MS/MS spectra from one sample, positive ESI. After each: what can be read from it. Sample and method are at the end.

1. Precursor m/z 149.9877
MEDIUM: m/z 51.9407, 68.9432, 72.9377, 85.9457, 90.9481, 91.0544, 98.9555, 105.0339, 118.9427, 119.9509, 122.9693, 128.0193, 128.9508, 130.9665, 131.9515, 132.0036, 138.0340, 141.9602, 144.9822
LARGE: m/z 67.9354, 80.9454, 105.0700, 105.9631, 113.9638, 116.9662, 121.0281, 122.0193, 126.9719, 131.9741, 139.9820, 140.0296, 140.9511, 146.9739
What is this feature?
Likely inorganic or metal-containing ion. Estimated probability 0.80. RT 749 s.

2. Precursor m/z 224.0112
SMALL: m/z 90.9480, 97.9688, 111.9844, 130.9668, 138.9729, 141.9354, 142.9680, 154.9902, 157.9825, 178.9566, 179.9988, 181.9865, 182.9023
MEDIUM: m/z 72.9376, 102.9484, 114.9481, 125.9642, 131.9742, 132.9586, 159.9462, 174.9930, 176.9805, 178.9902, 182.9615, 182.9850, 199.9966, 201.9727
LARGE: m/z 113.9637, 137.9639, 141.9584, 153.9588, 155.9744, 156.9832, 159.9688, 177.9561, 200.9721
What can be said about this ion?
Likely inorganic or metal-containing ion. Estimated probability 0.80. RT 748 s.

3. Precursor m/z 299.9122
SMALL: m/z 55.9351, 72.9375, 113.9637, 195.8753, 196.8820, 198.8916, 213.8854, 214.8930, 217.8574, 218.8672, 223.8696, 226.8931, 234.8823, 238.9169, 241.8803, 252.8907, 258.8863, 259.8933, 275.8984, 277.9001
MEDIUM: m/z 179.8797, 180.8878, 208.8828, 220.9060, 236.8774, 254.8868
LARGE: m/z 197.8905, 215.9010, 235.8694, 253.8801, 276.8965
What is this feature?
Likely inorganic or metal-containing ion. Estimated probability 0.80. RT 748 s.

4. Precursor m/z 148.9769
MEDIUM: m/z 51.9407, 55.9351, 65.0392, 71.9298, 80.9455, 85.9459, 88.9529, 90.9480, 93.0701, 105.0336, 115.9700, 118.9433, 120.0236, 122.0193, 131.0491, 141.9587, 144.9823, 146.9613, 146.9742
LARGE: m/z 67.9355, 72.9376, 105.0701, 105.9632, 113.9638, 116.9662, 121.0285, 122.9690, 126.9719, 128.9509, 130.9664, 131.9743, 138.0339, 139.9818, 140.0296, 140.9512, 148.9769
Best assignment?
Likely inorganic or metal-containing ion. Estimated probability 0.80. RT 749 s.

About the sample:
MS platform: Q Exactive
Run type: standard
Method: C18 positive ESI Q Exactive Plus
Data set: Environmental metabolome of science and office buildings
Keywords: built environment
